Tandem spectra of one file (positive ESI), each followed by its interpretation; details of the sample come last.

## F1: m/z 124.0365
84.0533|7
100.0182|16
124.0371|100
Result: Ion formula probably C4H7NNaO2+. This scan alone may not settle the call. Retention time: 458 s.

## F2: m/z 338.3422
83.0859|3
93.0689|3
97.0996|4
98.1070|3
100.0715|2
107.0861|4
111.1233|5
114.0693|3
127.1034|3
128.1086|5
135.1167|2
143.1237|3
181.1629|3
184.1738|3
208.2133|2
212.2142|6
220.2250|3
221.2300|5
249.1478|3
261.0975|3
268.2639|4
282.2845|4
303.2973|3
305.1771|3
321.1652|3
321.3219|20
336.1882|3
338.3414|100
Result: Ion formula probably C22H44NO+. Retention time: 469 s.

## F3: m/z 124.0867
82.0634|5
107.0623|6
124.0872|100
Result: The ion is C6H10N3+. This scan alone may not settle the call. Retention time: 499 s.

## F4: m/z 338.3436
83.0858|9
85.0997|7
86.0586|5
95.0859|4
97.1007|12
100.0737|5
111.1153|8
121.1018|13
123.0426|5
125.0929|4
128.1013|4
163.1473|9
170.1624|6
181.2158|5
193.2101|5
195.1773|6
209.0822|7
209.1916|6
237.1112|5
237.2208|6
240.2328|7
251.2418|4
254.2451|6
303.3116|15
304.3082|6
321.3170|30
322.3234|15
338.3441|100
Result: Tentatively the lipid FA 22:1 amide (C22H43NO, [M+H]+). Retention time: 468 s.

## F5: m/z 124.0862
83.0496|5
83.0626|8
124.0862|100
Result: Ion formula probably C6H10N3+. This scan alone may not settle the call. Retention time: 491 s.

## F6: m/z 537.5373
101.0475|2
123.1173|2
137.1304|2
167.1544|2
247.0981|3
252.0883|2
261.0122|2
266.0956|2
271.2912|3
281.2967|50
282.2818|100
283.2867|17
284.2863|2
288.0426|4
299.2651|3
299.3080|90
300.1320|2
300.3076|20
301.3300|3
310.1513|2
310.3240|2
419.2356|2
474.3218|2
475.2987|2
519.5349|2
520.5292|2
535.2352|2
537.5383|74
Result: The ion is C34H69N2O2+. This scan alone may not settle the call. Retention time: 446 s.

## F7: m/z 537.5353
117.0513|2
138.0624|2
205.0681|2
253.1452|1
255.1215|2
271.2851|2
281.2964|29 C18H37N2+
281.3399|1
282.2791|100 C18H36NO+
283.2862|15
299.0005|2
299.0607|2
299.3071|84 C18H39N2O+
299.7880|2
300.3160|9
301.2736|2
301.3215|3
309.3330|2
310.3167|3
313.3238|2
317.1452|1
321.1658|2
325.0437|2
489.3118|2
501.4381|2
519.4664|2
520.5294|3
537.5355|93 C34H69N2O2+ (precursor)
Result: Tentatively N-[2-(hexadecanoylamino)ethyl]hexadecanamide, CCCCCCCCCCCCCCCC(=O)NCCNC(=O)CCCCCCCCCCCCCCC or a related isomer (C34H68N2O2, [M+H]+). Class: Fatty Acyls. Retention time: 448 s.
Possible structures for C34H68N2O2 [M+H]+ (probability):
N-[2-(hexadecanoylamino)ethyl]hexadecanamide, CCCCCCCCCCCCCCCC(=O)NCCNC(=O)CCCCCCCCCCCCCCC 65%
not listed 35%

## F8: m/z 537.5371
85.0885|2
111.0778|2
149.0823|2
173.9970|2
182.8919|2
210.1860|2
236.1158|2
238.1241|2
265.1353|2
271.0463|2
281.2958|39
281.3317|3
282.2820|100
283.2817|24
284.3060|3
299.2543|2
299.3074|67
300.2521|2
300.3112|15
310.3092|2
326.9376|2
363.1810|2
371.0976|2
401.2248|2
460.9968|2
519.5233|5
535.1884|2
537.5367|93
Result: The ion is C34H69N2O2+. This scan alone may not settle the call. Retention time: 447 s.

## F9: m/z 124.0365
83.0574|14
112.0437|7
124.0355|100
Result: Ion formula probably C4H7NNaO2+. This scan alone may not settle the call. Retention time: 458 s.

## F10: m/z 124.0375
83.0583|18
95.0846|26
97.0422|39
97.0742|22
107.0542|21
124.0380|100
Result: Ion formula probably C4H7NNaO2+. This scan alone may not settle the call. Retention time: 480 s.

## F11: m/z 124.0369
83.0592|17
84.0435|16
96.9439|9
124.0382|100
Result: Ion formula probably C4H7NNaO2+. Retention time: 456 s.

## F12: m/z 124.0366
78.0319|17 C3H5NNa+ loss of CH2O2
95.0822|16
124.0367|100 C4H7NNaO2+ (precursor)
Result: Ion formula probably C4H7NNaO2+. This scan alone may not settle the call. Retention time: 479 s.

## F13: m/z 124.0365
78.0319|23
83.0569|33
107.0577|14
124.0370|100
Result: Ion formula probably C4H7NNaO2+. This scan alone may not settle the call. Retention time: 451 s.

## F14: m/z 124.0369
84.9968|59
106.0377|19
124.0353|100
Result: Ion formula probably C4H7NNaO2+. This scan alone may not settle the call. Retention time: 462 s.

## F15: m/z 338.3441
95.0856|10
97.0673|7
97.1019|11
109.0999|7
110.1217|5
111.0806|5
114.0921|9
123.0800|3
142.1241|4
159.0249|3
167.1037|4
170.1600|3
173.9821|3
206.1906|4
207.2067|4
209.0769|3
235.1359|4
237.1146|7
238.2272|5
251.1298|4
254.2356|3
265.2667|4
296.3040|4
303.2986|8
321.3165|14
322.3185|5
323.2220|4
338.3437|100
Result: The ion is C22H44NO+. This scan alone may not settle the call. Retention time: 470 s.
